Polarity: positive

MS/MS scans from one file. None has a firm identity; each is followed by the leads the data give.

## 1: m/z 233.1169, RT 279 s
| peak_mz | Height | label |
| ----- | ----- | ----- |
| 205.0645 | 3 |  |
| 205.0858 | 100 | C12H13O3+ (loss of C2H4) |
| 233.1168 | 20 | C14H17O3+ precursor |
What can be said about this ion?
Best ion formula, uncertain: C14H17O3+. (p = 0.66).
Possible structures for C14H16O3 [M+H]+ (probability): 5-ethoxy-4-ethyl-7-methyl-2H-chromen-2-one, CCOc1cc(C)cc2oc(=O)cc(CC)c12 0.08; CCCc1cc(=O)oc2cc(OCC)ccc12 0.03; none of these 0.89

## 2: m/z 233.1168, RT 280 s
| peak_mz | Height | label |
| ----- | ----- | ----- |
| 205.0857 | 100 | C12H13O3+ (loss of C2H4) |
| 205.1191 | 3 |  |
| 233.1167 | 22 | C14H17O3+ precursor |
What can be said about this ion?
Best ion formula, uncertain: C14H17O3+. (p = 0.74).
Possible structures for C14H16O3 [M+H]+ (probability): Spiciferone A, CCC1(C)C(=O)C=Cc2c1oc(C)c(C)c2=O 0.12; CCCc1cc(=O)oc2cc(OCC)ccc12 0.03; none of these 0.85

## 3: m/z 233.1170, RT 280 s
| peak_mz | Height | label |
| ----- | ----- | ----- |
| 205.0857 | 100 | C12H13O3+ (loss of C2H4) |
| 205.1075 | 3 |  |
| 220.0748 | 2 |  |
| 233.1169 | 3 | C14H17O3+ precursor |
Which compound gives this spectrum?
C14H17O3+; most likely C14H16O3 as [M+H]+. No structure assigned. (p = 0.83)

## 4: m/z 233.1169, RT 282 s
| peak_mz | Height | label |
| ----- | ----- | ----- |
| 205.0857 | 100 | C12H13O3+ (loss of C2H4) |
| 205.1197 | 3 |  |
| 233.1173 | 24 | C14H17O3+ precursor |
Annotation?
Best ion formula, uncertain: C14H17O3+. (p = 0.74).
Possible structures for C14H16O3 [M+H]+ (probability): Spiciferone A, CCC1(C)C(=O)C=Cc2c1oc(C)c(C)c2=O 0.12; CCCc1cc(=O)oc2cc(OCC)ccc12 0.03; none of these 0.85

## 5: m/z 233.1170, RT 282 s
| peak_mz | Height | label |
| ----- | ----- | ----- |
| 205.0857 | 100 | C12H13O3+ (loss of C2H4) |
| 220.0900 | 3 |  |
| 233.1175 | 3 | C14H17O3+ precursor |
Identity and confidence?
Best ion formula, uncertain: C14H17O3+. (p = 0.61)

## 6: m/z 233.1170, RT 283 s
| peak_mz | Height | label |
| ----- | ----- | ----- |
| 205.0858 | 100 | C12H13O3+ (loss of C2H4) |
| 220.0809 | 3 |  |
Which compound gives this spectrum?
Best ion formula, uncertain: C14H17O3+. (p = 0.60)

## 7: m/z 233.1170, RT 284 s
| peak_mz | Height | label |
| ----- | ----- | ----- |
| 88.1066 | 2 |  |
| 183.9711 | 2 |  |
| 205.0858 | 100 | C12H13O3+ (loss of C2H4) |
| 205.1202 | 4 |  |
| 233.1175 | 25 | C14H17O3+ precursor |
Best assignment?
Best ion formula, uncertain: C14H17O3+. (p = 0.65).
Possible structures for C14H16O3 [M+H]+ (probability): Spiciferone A, CCC1(C)C(=O)C=Cc2c1oc(C)c(C)c2=O 0.08; CCCc1cc(=O)oc2cc(OCC)ccc12 0.03; none of these 0.89

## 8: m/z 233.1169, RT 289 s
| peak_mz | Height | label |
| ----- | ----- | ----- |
| 62.0186 | 2 |  |
| 114.8557 | 2 |  |
| 205.0646 | 4 |  |
| 205.0856 | 100 | C12H13O3+ (loss of C2H4) |
| 220.0860 | 4 |  |
Annotation?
Composition C14H17O3+; not identified further. A better scan would help confirm this. (p = 0.97)
